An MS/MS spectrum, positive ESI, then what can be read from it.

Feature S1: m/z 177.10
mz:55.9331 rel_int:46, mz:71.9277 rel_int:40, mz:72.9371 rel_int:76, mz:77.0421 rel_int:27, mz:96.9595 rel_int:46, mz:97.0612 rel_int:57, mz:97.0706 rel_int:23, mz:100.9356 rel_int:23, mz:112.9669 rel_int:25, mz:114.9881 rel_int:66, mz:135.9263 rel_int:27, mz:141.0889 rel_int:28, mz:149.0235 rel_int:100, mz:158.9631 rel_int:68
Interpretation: Likely inorganic or metal-containing ion. This scan alone may not settle the call. Observed at 214 s.

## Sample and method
Species: Mus musculus
Instrument: ABI Sciex 5600 TripleTOF
Study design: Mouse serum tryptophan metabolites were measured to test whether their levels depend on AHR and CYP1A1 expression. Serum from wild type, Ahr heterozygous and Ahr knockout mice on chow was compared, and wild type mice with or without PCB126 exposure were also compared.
Treatment: none (chow diet)
Genotype: Ahr heterozygous (Ahr+/-)
Material: serum
Run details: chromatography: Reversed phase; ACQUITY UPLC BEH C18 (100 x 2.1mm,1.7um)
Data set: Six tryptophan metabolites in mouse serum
